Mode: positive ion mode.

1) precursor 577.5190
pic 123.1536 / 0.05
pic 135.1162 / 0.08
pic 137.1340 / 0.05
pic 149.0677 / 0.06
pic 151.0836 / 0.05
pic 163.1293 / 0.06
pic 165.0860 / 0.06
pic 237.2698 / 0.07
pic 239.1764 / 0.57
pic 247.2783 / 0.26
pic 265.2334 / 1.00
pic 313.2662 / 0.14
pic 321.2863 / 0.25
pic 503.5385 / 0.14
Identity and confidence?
Ion formula C37H69O4+; adduct and structure open. This scan alone may not settle the call. Some main peaks are unassigned, so the spectrum may be mixed. Elutes at 4338 s.

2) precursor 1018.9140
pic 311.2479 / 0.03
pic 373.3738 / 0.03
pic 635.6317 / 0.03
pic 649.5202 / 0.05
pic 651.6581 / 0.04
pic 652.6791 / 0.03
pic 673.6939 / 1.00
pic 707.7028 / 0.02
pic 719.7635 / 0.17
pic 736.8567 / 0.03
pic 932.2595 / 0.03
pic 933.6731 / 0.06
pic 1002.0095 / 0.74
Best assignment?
Best ion formula, uncertain: C67H120NO5+. Another ion of the same compound would help confirm this. Elutes at 4339 s.

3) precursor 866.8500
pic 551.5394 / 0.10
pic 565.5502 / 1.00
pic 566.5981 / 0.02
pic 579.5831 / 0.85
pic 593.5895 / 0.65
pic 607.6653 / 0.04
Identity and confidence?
Best ion formula, uncertain: C55H112NO5+. This scan alone may not settle the call. Elutes at 4344 s.

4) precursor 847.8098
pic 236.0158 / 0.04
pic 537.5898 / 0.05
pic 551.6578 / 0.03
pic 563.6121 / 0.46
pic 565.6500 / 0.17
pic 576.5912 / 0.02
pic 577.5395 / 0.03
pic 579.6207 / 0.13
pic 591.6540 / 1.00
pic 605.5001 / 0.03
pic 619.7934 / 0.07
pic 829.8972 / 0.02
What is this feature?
Best ion formula, uncertain: C55H107O5+. This scan alone may not settle the call. Some main peaks are unassigned, so the spectrum may be mixed. Elutes at 4348 s.

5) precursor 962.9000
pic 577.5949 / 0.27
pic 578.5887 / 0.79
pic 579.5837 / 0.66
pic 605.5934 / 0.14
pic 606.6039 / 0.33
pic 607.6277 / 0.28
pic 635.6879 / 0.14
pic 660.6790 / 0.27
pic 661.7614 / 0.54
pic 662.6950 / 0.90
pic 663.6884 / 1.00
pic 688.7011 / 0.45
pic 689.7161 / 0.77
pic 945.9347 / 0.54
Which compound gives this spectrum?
Best ion formula, uncertain: C61H118NO6+. The selected precursor is its M+2 isotope peak. Confidence 0.78. Elutes at 4349 s.

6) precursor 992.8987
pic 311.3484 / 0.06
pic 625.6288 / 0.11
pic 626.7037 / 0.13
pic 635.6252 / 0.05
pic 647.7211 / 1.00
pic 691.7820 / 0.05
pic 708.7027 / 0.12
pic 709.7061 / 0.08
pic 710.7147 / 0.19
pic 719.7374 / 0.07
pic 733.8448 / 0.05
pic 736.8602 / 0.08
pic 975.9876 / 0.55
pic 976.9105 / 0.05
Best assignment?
Best ion formula, uncertain: C65H118NO5+. Another ion of the same compound would help confirm this. Elutes at 4353 s.

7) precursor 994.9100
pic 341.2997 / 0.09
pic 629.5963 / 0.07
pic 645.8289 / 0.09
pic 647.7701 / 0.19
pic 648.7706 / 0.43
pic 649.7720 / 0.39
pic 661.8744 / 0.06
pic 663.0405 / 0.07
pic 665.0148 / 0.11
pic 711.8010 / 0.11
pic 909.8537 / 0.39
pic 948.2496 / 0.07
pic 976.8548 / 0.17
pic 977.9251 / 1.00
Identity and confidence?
Best ion formula, uncertain: C65H120NO5+. Another ion of the same compound would help confirm this. Elutes at 4356 s.

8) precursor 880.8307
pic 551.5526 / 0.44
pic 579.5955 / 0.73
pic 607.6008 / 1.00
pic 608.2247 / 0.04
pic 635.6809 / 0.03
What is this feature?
Ion formula C55H110NO6+; adduct and structure open. This scan alone may not settle the call. Confidence 0.98. Elutes at 4365 s.
Peaks: 607.6008 C40H79O3+

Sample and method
Species: Homo sapiens
MS platform: LTQ Orbitrap Velos
Preparation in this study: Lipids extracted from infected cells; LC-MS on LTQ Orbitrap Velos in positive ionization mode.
Run details: time: 72 h post-infection; treatment: icSARS-CoV infection; strain: 2B4; method: lipidomics, positive ionization, LTQ Orbitrap Velos; material: cells; dose: MOI 5
Project: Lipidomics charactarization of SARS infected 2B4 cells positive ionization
Keywords: proteomics
MassIVE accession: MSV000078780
